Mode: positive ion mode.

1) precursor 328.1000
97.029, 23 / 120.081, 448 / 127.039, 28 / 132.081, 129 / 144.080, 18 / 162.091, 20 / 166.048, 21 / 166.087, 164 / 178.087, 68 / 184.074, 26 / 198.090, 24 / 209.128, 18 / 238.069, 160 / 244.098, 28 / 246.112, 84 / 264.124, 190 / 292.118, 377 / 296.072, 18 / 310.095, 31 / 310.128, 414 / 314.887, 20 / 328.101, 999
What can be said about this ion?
Low-mass fragments fit 132.081 C9H10N+, 127.039 C6H7O3+, 120.081 C8H10N+, 97.029 C5H5O2+. Retention time: 2.6 min.

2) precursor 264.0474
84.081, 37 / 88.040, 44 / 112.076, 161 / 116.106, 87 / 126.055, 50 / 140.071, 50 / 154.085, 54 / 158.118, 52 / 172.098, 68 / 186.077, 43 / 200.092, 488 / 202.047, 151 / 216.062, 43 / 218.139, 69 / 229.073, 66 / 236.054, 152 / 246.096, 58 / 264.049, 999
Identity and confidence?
Ion formula C10H11NNaO6+; adduct and structure open. This ion alone may not settle the call. Retention time: 3.2 min.

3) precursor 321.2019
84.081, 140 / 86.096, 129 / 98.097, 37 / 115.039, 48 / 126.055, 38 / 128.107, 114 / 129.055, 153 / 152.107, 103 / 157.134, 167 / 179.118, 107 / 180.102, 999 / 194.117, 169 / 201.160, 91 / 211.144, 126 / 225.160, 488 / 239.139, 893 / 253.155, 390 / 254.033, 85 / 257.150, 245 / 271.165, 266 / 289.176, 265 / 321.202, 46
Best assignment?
Mass differences fit CH4O to 289.176. Low-mass fragments fit 157.134 C8H17N2O+, 129.055 C6H9O3+, 86.096 C5H12N+, 84.081 C5H10N+. Candidate ion formulas, none certain: C14H29N2O6+ (82% of fragment height). Retention time: 3.0 min.

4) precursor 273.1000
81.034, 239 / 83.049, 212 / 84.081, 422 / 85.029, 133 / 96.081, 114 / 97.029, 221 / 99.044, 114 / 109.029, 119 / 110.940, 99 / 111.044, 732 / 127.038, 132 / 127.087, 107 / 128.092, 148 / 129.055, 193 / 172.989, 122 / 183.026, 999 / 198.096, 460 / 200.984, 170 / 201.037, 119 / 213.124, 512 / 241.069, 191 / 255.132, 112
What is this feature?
Low-mass fragments fit 127.087 C6H11N2O+, 111.044 C6H7O2+, 109.029 C6H5O2+, 97.029 C5H5O2+, 96.081 C6H10N+, 85.029 C4H5O2+, 84.081 C5H10N+, 83.049 C5H7O+, 81.034 C5H5O+. Retention time: 2.4 min.

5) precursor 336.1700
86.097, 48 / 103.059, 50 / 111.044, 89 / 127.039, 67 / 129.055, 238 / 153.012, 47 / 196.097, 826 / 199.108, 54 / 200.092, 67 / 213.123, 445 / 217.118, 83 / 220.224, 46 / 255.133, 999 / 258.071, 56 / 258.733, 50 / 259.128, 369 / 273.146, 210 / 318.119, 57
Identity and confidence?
Low-mass fragments fit 129.055 C6H9O3+. Retention time: 3.3 min.

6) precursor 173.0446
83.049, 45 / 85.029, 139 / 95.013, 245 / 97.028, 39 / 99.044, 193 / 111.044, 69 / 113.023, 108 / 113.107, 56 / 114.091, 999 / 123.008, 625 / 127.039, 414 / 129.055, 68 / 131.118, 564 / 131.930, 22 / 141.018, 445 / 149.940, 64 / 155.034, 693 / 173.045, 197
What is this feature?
C7H9O5+; most likely C7H8O5 as [M+H]+. No structure assigned. Retention time: 2.5 min.
Ranked candidates for C7H8O5 [M+H]+: 0.15 COC(C=CC(=O)O)=CC(=O)O (in silico); 0.04 methyl 2-(hydroxymethyl)-5-oxo-2H-furan-3-carboxylate, COC(=O)C1=CC(=O)OC1CO; 0.81 something else
Annotated peaks: 83.049: C5H7O+; 85.029: C4H5O2+; 95.013: C5H3O2+; 99.044: C5H7O2+; 111.044: C6H7O2+; 113.023: C5H5O3+; 127.039: C6H7O3+; 129.055: C6H9O3+; 141.018: C6H5O4+; 155.034: C7H7O4+; 173.045: C7H9O5+ (precursor)

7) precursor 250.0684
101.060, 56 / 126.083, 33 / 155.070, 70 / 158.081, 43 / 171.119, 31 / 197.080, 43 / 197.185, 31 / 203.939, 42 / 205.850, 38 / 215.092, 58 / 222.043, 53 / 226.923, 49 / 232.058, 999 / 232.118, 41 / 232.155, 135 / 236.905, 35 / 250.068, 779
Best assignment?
C10H13NNaO5+; most likely C10H13NO5 as [M+Na]+. No structure assigned. This ion alone may not settle the call. Retention time: 3.4 min.
Annotated peaks: 101.060: C5H9O2+; 155.070: C8H11O3+; 158.081: C7H12NO3+; 197.080: C10H13O4+; 232.058: C10H11NNaO4+; 250.068: C10H13NNaO5+ (precursor)

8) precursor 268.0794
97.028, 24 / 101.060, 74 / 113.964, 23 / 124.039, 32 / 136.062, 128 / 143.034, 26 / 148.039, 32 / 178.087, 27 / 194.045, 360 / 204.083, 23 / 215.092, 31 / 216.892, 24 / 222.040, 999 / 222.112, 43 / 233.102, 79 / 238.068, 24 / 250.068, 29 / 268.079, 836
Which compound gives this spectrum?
Ion formula probably C10H15NNaO6+. This ion alone may not settle the call. Retention time: 2.6 min.

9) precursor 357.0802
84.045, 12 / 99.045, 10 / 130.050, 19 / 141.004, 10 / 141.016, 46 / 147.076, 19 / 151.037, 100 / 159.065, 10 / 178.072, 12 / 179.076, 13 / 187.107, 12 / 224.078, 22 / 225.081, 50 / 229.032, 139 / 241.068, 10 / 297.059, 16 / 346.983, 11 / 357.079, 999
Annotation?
C13H18NaO10+; most likely C13H18O10 as [M+Na]+. No structure assigned. Retention time: 3.4 min.
Annotated peaks: 99.045: C5H7O2+; 141.004: C2H5O7+; 141.016: C4H6NaO4+; 151.037: C6H8NaO3+; 159.065: C7H11O4+; 229.032: C7H10NaO7+; 241.068: C9H14NaO6+; 297.059: C11H14NaO8+; 357.079: C13H18NaO10+ (precursor)

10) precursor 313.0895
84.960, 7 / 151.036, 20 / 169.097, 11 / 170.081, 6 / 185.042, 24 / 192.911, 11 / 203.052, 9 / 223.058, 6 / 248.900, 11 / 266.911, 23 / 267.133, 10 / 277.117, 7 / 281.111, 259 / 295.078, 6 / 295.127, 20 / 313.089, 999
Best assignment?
C12H18NaO8+; most likely C12H18O8 as [M+Na]+. No structure assigned. Retention time: 3.1 min.

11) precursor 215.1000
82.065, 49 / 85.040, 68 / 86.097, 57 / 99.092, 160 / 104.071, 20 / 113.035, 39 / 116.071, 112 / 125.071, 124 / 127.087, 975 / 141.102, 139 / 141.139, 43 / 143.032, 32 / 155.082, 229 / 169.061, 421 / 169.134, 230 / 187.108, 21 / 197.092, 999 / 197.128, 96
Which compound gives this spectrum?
Ion formula probably C9H15N2O4+. Retention time: 2.8 min.
Annotated peaks: 82.065: C5H8N+; 85.040: C3H5N2O+; 86.097: C5H12N+; 99.092: C5H11N2+; 116.071: C5H10NO2+; 125.071: C6H9N2O+; 127.087: C6H11N2O+; 141.102: C7H13N2O+; 155.082: C7H11N2O2+; 169.061: C7H9N2O3+; 197.092: C9H13N2O3+

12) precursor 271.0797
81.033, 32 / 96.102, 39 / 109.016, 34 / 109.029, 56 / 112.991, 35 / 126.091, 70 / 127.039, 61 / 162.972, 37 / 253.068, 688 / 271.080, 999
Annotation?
Low-mass fragments fit 109.029 C6H5O2+. Retention time: 2.8 min.

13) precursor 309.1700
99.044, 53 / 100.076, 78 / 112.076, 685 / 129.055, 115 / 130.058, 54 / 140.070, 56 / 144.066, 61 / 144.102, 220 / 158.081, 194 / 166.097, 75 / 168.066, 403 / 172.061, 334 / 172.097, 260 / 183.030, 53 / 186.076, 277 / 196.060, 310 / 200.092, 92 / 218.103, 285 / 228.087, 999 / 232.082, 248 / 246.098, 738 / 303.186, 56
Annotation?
Low-mass fragments fit 166.097 C8H12N3O+, 158.081 C7H12NO3+, 144.102 C7H14NO2+, 144.066 C6H10NO3+, 129.055 C6H9O3+, 99.044 C5H7O2+. Retention time: 3.2 min.

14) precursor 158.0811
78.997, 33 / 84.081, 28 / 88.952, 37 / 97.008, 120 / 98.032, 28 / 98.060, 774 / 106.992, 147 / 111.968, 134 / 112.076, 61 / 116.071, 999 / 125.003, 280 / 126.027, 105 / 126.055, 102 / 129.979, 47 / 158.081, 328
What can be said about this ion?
C7H12NO3+; most likely C7H11NO3 as [M+H]+. No structure assigned. This scan alone may not settle the call. Retention time: 3.3 min.
Ranked candidates for C7H11NO3 [M+H]+: 0.32 N-acetylproline, CC(=O)N1CCCC1C(=O)O; 0.68 something else
Annotated peaks: 98.060: C5H8NO+; 112.076: C6H10NO+; 116.071: C5H10NO2+; 126.055: C6H8NO2+; 158.081: C7H12NO3+ (precursor)

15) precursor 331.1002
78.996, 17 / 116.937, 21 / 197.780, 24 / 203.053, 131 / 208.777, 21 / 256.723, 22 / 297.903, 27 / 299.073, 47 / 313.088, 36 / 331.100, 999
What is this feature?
Mass differences fit CH4O to 299.073. Retention time: 2.5 min.

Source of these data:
Species: Serratia plymuthica
MS platform: Q-Exactive
Preparation in this study: Extracts from PDA agar plates; untargeted LC-MS/MS on a Q-Exactive.
This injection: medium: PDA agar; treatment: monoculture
Title: Fusarium - Serratia Interaction
